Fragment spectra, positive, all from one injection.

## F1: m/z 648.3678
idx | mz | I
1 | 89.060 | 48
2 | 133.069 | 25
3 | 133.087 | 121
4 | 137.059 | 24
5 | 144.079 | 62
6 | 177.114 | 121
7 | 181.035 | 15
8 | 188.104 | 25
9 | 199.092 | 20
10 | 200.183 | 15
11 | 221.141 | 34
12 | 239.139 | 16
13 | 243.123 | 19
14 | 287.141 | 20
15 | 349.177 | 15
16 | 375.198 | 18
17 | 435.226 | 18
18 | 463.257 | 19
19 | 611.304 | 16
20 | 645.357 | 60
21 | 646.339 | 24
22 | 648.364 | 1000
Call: Fragments with one fitting formula: 133.087 C6H13O3+, 89.060 C4H9O2+. Often a marker: 133.087 (polyethylene glycol unit), 89.060 (polyethylene glycol unit); isomers are possible. No formula scored well. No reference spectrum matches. tR 175 s.

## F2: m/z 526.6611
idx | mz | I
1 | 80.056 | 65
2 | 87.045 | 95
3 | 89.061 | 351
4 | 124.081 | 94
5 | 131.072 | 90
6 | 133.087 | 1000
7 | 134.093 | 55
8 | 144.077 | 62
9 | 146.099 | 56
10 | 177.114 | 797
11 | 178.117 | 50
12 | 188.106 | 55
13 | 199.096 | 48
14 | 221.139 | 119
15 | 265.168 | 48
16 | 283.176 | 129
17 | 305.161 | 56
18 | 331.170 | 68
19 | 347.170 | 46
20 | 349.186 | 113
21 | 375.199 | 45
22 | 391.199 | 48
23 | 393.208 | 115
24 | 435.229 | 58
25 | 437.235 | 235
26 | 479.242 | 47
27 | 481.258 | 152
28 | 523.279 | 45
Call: Fragments with one fitting formula: 144.077 C5H10N3O2+, 133.087 C6H13O3+, 131.072 C6H11O3+, 89.061 C4H9O2+, 87.045 C4H7O2+. Often a marker: 133.087 (polyethylene glycol unit), 89.061 (polyethylene glycol unit); isomers are possible. No formula scored well. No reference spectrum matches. tR 194 s.

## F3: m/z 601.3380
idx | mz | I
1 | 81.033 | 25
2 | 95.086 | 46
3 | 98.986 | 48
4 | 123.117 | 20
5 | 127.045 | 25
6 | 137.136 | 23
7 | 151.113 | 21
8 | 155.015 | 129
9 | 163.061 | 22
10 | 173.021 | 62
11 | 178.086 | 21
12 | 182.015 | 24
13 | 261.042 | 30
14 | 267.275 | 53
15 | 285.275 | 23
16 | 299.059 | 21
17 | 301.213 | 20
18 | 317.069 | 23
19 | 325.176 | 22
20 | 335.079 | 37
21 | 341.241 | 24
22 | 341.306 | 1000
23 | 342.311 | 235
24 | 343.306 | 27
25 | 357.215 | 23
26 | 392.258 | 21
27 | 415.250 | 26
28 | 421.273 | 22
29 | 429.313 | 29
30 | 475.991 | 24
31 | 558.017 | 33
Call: Likely the lipid LPI 18:0 (C27H53O12P, [M+H]+). This scan alone may not settle the call. (p = 0.74). tR 467 s.
Peak assignments: 95.086 C7H11+ | 98.986 H4O4P+ | 341.306 C21H41O3+

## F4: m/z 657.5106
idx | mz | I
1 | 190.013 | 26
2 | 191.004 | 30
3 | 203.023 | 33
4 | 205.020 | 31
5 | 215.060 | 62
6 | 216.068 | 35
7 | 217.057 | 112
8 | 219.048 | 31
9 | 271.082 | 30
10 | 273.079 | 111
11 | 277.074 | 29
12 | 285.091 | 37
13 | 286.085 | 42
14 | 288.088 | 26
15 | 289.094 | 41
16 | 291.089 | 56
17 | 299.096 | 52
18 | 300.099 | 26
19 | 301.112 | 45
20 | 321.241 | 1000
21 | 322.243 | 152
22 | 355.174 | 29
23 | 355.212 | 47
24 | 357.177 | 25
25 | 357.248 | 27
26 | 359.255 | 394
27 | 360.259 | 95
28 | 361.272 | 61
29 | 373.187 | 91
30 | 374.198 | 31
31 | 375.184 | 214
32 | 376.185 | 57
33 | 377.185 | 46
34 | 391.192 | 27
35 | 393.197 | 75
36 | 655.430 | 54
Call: Tentative formulas, best first: C36H69N2O8+ 0.11. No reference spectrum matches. tR 542 s.

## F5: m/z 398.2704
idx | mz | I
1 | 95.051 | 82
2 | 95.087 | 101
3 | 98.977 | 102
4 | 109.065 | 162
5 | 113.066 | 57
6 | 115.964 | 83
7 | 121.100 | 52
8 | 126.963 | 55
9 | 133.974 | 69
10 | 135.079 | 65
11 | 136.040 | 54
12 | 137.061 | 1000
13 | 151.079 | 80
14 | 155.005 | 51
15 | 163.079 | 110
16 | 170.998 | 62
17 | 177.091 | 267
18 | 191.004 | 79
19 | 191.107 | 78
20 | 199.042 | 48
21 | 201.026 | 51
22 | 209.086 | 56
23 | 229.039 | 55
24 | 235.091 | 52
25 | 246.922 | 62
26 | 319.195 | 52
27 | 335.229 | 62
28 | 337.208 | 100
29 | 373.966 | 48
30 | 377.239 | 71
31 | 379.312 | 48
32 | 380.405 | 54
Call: Fragments with one fitting formula: 95.087 C7H11+, 95.051 C6H7O+. No formula scored well. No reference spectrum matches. tR 693 s.

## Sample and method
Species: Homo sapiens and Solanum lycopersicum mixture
Instrument: maXis
Sample: serum percent: 40; extract: 70/30 methanol/water, SPE Oasis HLB; material: mixture of human serum (NIST SRM 1950), human fecal extracts and tomato seedling extract
Data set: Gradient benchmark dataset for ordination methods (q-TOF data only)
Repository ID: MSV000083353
